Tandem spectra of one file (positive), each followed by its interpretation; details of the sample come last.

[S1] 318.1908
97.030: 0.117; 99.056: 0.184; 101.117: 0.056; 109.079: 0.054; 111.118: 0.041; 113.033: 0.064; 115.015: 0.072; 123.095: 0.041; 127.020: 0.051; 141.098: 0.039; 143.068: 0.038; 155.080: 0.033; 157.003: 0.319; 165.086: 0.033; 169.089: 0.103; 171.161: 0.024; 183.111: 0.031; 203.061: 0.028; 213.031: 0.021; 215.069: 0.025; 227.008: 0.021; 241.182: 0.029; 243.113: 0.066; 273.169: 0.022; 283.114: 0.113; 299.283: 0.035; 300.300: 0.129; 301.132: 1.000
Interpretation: Composition C15H28NO6+; not identified further. A better scan would help confirm this. Some main peaks are unassigned, so the spectrum may be mixed. Elutes at 8.2 min.

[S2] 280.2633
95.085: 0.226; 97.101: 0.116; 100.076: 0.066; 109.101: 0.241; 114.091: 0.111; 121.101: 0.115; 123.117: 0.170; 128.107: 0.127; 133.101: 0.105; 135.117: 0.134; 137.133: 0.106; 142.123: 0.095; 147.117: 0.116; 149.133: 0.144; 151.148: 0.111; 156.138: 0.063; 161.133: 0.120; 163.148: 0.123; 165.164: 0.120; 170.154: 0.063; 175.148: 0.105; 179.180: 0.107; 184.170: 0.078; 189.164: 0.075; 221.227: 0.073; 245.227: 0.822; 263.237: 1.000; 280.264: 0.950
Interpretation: A weak lead: FA 18:2 amide, C18H33NO, [M+H]+. Confidence 0.55. Elutes at 8.4 min.
Fragment ions: 280.264 precursor; 263.237 C18H31O+ (NH3 lost); 245.227 C18H29+ (H2O + NH3 lost); 221.227 C16H29+ (C2H5NO lost); 184.170 C11H22NO+ (C7H12 lost); 179.180 C13H23+; 170.154 C10H20NO+; 165.164 C12H21+; 163.148 C12H19+; 156.138 C9H18NO+; 151.148 C11H19+; 149.133 C11H17+; 147.117 C11H15+; 142.123 C8H16NO+; 137.133 C10H17+; 135.117 C10H15+; 133.101 C10H13+; 128.107 C7H14NO+; 123.117 C9H15+; 121.101 C9H13+; 114.091 C6H12NO+; 109.101 C8H13+; 100.076 C5H10NO+; 97.101 C7H13+; 95.085 C7H11+

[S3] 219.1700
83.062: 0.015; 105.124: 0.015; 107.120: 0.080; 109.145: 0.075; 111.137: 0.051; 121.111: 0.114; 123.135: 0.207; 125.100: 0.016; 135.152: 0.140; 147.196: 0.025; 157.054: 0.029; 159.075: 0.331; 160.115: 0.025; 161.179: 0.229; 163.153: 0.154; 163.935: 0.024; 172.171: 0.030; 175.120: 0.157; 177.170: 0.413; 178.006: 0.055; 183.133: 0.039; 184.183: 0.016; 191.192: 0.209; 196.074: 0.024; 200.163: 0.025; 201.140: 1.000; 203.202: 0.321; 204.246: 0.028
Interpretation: Best ion formula, uncertain: C10H23N2O3+. A better scan would help confirm this. Some main peaks are unassigned, so the spectrum may be mixed. Elutes at 8.3 min.

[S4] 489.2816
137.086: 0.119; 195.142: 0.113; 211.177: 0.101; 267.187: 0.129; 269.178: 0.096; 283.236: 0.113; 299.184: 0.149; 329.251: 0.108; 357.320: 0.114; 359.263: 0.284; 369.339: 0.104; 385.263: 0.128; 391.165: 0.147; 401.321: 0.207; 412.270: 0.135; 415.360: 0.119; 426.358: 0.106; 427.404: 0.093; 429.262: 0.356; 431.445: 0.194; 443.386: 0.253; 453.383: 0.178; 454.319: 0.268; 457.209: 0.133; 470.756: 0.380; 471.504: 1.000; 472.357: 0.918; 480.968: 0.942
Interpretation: Best ion formula, uncertain: C26H42NaO7+. Some main peaks are unassigned, so the spectrum may be mixed. Elutes at 3.1 min.

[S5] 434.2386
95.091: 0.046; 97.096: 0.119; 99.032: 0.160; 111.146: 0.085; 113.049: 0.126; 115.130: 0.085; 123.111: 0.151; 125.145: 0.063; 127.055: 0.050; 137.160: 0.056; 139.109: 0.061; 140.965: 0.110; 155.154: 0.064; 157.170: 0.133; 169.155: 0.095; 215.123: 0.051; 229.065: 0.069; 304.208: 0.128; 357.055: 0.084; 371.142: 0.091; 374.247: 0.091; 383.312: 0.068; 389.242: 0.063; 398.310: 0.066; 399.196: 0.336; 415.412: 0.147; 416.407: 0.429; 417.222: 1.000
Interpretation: Best ion formula, uncertain: C20H36NO9+. A better scan would help confirm this. Some main peaks are unassigned, so the spectrum may be mixed. Elutes at 2.1 min.

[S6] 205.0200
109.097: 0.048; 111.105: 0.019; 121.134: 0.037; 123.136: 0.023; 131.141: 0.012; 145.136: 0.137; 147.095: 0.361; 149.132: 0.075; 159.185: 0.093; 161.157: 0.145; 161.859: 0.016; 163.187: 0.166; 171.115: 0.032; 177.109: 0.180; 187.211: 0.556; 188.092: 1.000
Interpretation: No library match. No formula scored well. Elutes at 2.6 min.

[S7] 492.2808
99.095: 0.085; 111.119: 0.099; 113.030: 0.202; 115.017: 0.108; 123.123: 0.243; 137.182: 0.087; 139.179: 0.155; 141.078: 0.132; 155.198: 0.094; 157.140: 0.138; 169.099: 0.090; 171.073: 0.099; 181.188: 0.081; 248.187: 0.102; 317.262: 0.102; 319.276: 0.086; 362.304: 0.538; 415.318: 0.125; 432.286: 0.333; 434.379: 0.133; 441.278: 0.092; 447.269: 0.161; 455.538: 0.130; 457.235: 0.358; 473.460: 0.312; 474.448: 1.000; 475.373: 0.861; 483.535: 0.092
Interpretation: Best ion formula, uncertain: C23H42NO10+. A better scan would help confirm this. Elutes at 5.0 min.

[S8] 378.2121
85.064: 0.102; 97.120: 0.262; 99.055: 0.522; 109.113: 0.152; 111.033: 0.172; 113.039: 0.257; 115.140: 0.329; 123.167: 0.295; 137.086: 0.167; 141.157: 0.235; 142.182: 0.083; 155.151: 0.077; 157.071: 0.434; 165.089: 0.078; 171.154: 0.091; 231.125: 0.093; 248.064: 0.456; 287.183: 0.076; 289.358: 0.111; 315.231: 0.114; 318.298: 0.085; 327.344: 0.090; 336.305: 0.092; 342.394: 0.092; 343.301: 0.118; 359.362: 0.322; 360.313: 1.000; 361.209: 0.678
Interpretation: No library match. No formula scored well. By mass alone: 113.039 C9H5+, 99.055 C4H7N2O+. Elutes at 7.0 min.

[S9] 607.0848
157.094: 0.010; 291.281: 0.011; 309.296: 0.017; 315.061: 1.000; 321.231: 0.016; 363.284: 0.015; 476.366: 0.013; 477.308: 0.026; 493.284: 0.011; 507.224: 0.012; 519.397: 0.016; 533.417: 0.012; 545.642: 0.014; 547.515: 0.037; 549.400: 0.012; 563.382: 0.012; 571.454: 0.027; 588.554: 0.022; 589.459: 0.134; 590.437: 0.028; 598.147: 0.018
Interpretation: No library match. Candidate ion formulas, none certain: C28H19N2O14+, score 0.16; C25H23N2O14S+, score 0.12. Elutes at 2.5 min.

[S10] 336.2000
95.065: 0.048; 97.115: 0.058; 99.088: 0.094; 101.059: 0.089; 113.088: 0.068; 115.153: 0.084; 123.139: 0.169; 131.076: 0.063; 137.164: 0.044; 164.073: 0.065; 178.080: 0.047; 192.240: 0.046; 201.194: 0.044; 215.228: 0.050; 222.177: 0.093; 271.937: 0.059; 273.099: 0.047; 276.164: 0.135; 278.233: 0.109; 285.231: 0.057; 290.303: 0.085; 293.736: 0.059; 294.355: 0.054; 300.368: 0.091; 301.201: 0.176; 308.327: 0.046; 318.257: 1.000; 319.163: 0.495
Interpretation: Best ion formula, uncertain: C15H30NO7+. A better scan would help confirm this. Elutes at 3.5 min.

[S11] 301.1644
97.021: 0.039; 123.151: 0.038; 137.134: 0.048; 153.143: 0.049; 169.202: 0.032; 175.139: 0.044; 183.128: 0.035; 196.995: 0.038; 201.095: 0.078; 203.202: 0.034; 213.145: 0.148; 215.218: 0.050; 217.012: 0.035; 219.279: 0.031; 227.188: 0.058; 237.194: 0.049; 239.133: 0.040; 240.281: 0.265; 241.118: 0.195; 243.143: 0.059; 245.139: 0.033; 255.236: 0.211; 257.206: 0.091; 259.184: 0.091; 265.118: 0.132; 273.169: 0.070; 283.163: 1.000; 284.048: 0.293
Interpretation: Best ion formula, uncertain: C15H25O6+. Another ion of the same compound would help confirm this. Elutes at 3.8 min.

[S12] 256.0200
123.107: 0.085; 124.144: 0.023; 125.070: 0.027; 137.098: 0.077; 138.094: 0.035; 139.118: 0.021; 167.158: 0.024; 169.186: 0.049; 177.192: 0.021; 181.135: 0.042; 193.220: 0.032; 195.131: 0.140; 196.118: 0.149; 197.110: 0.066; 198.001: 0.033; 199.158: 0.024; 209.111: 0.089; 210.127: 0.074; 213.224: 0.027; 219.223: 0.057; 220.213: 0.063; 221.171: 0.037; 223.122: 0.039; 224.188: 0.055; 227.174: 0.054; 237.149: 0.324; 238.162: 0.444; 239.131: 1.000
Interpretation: Best ion formula, uncertain: C9H10N3O2S2+. A better scan would help confirm this. Some main peaks are unassigned, so the spectrum may be mixed. Elutes at 2.9 min.

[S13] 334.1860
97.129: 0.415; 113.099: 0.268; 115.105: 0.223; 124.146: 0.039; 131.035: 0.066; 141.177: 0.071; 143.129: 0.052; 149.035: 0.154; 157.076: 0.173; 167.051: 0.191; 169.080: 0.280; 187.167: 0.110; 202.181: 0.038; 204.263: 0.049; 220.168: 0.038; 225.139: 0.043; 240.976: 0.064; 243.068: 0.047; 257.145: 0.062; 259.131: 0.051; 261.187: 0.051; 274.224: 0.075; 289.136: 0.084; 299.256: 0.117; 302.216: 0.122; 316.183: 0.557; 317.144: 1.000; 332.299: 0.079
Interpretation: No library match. No formula scored well. By mass alone: 157.076 C10H9N2+, 143.129 C6H15N4+. Elutes at 2.4 min.

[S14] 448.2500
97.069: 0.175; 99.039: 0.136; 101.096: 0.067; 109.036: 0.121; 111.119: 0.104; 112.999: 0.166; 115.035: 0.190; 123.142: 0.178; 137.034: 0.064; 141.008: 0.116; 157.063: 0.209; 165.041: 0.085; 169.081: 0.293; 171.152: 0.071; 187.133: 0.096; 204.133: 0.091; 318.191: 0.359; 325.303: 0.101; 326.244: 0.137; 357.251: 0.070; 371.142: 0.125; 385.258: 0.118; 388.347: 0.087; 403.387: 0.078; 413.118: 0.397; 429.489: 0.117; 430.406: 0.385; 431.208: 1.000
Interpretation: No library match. No formula scored well. By mass alone: 165.041 C6H5N4O2+, 101.096 C6H13O+. Elutes at 3.0 min.

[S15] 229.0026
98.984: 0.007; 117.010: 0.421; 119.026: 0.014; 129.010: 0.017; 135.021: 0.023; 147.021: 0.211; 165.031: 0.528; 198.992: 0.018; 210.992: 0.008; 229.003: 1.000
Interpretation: Best ion formula, uncertain: C5H11O6P2+. Confidence 0.58. Elutes at 2.5 min.
Fragment ions: 229.003 precursor; 147.021 C5H8O3P+ (H3O3P lost); 135.021 C4H8O3P+ (CH3O3P lost)
Candidates for C5H10O6P2 [M+H]+, with the chance of each: OP1OCC2(CO1)COP(O)OC2: 0.36; OP(O)OCC12COP(OC1)OC2: 0.09; O=P(O)(O)CC12COP(OC1)OC2: 0.03; other: 0.52

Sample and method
MS platform: LTQ Velos ETD
Sample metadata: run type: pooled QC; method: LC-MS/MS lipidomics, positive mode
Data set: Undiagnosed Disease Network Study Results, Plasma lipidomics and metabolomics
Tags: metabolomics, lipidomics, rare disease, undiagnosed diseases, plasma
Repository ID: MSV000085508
